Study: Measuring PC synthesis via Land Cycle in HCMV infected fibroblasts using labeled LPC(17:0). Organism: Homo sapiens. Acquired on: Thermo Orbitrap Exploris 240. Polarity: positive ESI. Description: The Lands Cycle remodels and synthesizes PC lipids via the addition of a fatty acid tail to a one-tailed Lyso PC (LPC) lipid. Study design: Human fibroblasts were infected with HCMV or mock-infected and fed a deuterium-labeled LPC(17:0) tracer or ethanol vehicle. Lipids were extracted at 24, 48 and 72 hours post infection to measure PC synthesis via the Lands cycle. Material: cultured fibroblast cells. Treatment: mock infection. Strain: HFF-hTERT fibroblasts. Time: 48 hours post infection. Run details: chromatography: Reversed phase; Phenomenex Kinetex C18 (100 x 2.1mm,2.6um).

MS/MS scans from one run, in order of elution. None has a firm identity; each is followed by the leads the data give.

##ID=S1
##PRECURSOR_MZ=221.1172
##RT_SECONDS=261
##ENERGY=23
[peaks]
	productMz=76.051 abundance=25
	productMz=76.969 abundance=22
	productMz=85.029 abundance=24 label=C4H5O2+
	productMz=90.977 abundance=40
	productMz=165.055 abundance=28 label=C9H9O3+
	productMz=193.121 abundance=29 label=C12H17O2+
	productMz=221.117 abundance=1000 label=C13H17O3+ (precursor)
$$$$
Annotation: Best ion formula, uncertain: C13H17O3+.
Possible structures for C13H16O3 [M+H]+ (probability): Cc1cc2c(c(O)c1C=O)CCC(C)(C)O2 0.10 | 7-methoxy-2,2-dimethyl-3,4-dihydrochromene-6-carbaldehyde, COc1cc2c(cc1C=O)CCC(C)(C)O2 0.04 | none of these 0.86

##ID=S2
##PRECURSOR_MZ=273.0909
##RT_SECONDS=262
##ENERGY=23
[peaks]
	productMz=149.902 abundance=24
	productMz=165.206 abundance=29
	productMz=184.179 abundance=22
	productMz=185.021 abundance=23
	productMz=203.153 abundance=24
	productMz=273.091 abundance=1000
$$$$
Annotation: Best ion formula, uncertain: C19H13O2+. A better scan would help confirm this.

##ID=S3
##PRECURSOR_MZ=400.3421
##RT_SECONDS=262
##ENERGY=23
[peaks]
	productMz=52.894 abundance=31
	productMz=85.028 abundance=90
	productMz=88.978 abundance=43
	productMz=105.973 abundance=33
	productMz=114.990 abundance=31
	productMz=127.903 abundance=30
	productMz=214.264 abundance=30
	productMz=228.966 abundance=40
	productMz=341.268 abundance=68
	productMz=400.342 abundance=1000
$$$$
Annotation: The ion is C23H46NO4+.
